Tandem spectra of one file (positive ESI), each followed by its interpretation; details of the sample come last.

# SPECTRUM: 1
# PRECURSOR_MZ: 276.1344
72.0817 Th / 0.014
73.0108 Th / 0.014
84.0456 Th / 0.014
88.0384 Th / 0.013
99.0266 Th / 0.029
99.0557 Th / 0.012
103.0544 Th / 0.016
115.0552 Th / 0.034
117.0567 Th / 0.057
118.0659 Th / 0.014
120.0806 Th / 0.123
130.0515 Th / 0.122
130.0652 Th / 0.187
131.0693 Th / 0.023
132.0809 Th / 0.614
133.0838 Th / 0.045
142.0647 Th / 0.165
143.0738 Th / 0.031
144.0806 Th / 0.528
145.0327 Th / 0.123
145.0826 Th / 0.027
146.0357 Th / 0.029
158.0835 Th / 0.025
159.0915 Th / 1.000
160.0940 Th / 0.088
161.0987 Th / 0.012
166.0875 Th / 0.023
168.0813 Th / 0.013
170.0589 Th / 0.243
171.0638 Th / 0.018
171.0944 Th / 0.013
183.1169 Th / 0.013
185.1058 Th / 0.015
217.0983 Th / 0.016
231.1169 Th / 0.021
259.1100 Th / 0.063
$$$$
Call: Peaks explained: 159.0915 C10H11N2+, 144.0806 C10H10N+, 132.0809 C9H10N+, 130.0652 C9H8N+. Tentatively tryptophylalanine, CC(NC(=O)C(N)Cc1c[nH]c2ccccc12)C(=O)O or a related isomer (C14H17N3O3, [M+H]+). RT 1.0 min.
Chance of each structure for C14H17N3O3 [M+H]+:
- tryptophylalanine, CC(NC(=O)C(N)Cc1c[nH]c2ccccc12)C(=O)O: 67%
- not listed: 33%

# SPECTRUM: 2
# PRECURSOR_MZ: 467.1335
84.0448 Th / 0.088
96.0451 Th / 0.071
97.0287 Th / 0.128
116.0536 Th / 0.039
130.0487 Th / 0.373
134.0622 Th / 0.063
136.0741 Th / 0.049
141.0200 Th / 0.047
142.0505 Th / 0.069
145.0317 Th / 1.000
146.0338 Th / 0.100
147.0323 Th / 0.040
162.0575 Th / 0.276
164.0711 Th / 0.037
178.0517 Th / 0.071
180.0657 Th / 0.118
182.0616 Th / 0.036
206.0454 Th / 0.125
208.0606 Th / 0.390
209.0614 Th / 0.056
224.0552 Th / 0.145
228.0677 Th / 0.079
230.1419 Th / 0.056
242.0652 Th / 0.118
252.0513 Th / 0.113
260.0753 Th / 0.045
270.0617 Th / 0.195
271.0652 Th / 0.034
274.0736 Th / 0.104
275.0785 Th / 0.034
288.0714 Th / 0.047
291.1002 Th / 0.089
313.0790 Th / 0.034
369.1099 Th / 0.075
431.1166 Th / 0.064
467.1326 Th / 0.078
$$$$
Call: Fragments with one fitting formula: 97.0287 C5H5O2+, 84.0448 C4H6NO+. RT 1.2 min.

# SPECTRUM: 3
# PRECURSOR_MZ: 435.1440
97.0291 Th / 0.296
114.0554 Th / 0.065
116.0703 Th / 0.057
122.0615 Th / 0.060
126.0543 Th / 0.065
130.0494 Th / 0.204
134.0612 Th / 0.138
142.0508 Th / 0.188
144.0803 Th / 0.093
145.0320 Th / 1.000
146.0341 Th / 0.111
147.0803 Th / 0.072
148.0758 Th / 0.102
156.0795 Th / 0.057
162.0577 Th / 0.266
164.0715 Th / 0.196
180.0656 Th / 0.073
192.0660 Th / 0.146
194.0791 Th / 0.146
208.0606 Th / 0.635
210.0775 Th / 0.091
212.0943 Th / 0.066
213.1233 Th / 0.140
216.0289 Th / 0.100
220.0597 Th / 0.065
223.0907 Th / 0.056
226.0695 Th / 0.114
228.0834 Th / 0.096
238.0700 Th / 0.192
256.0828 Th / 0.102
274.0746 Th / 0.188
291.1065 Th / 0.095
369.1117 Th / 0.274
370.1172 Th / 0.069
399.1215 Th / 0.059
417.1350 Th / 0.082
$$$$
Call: Fragments with one fitting formula: 144.0803 C10H10N+, 130.0494 C5H8NO3+, 116.0703 C5H10NO2+, 114.0554 C5H8NO2+. RT 1.2 min.

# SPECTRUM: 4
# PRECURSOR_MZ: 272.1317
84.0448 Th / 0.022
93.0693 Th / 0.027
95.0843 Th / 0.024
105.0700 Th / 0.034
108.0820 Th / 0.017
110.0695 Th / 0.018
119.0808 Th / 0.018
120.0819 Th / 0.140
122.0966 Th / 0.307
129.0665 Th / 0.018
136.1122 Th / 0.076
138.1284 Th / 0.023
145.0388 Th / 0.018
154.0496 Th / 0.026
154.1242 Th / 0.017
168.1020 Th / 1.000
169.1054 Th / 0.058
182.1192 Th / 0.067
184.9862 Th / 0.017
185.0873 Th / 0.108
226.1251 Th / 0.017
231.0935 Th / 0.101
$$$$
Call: Tentative formulas, best first: C13H22NO3S+, score 0.85. If right, neutral C13H21NO3S, [M+H]+. If C13H22NO3S+: main product ions: 168.1020 C9H14NO2+, 136.1122 C9H14N+, 122.0966 C8H12N+. RT 1.3 min.

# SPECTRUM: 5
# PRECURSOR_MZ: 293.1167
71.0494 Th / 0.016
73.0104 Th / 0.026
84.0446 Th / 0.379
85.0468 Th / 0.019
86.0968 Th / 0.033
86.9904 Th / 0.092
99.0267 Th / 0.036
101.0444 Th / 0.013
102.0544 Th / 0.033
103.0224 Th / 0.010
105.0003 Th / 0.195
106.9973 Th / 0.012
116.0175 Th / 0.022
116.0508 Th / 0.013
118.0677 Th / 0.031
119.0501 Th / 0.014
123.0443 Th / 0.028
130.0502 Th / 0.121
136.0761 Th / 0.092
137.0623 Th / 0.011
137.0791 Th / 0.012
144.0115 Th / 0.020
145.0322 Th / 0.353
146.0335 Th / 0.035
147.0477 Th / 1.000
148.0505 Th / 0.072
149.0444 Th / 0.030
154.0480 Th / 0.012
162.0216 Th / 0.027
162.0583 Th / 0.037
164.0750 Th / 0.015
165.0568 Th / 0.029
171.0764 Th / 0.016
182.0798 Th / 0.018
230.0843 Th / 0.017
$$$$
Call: Fragment formulas: 147.0477 C6H11O2S+, 84.0446 C4H6NO+. [M+H]+ of C11H20N2O5S, probably CCCSCC(NC(=O)CCC(N)C(=O)O)C(=O)O. Class: Carboxylic acids and derivatives. RT 1.3 min.
Chance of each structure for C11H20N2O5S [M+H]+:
- CCCSCC(NC(=O)CCC(N)C(=O)O)C(=O)O: 72%
- not listed: 28%

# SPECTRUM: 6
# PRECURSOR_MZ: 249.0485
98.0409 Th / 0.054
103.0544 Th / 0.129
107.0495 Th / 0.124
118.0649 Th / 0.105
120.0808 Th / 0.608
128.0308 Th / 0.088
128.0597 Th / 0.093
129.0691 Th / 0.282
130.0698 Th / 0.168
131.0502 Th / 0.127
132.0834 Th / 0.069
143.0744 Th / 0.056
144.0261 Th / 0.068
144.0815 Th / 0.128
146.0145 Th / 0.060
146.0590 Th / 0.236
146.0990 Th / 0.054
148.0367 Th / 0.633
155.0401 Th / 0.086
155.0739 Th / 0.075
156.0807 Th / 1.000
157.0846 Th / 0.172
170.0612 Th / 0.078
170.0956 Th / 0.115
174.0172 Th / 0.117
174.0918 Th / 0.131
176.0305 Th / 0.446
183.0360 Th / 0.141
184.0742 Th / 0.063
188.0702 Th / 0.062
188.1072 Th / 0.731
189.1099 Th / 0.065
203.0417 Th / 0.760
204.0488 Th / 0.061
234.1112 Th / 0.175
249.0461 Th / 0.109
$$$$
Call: Losses from the precursor: CH2O2 to 203.0417, C2H5NO2 to 174.0172. Peaks explained: 183.0360 C8H5F2N2O+, 148.0367 C6H5F3N+, 103.0544 C8H7+. Ion formula probably C9H8F3N2O3+. Some main peaks are unassigned, so the spectrum may be mixed. RT 1.4 min.

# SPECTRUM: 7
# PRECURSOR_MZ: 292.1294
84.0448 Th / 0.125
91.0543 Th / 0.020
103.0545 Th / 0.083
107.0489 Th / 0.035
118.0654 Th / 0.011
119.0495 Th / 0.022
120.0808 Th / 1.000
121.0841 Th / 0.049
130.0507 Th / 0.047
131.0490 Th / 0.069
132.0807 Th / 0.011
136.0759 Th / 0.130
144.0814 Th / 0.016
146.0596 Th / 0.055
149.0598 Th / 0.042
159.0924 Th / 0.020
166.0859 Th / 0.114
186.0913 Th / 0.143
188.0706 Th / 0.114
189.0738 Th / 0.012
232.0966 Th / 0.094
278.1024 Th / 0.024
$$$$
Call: Ion formula C14H18N3O4+; adduct and structure open. Class: Carboxylic acids and derivatives. A better scan would help confirm this. RT 1.4 min.
Chance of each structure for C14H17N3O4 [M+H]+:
- NC(CO)C(=O)NC(Cc1c[nH]c2ccccc12)C(=O)O: 30%
- Trp-Ser, NC(Cc1c[nH]c2ccccc12)C(=O)NC(CO)C(=O)O: 3%
- not listed: 67%

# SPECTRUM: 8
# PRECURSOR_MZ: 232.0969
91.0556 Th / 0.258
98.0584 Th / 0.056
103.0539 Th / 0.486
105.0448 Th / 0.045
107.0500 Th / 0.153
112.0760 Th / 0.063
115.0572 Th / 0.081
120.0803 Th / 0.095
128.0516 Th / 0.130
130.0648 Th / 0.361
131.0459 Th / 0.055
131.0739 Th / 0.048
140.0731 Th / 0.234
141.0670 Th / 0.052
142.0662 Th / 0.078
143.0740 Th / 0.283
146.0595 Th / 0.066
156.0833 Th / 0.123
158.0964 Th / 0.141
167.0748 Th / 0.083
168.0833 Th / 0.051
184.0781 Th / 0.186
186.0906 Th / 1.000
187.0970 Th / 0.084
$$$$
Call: Losses from the precursor: CH2O2 to 186.0906, C2H2O3 to 158.0964, C5H7NO3 to 103.0539. Ion formula probably C13H14NO3+. Another ion of the same compound would help confirm this. RT 1.5 min.

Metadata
Source given for the study: food metagenome
MS platform: maXis
Sample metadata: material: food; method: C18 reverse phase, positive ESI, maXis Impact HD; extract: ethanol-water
Data set: GFOP - Food - Plate1-26;28
Tags: Food, Global FoodOmics, GFOP, Beverage
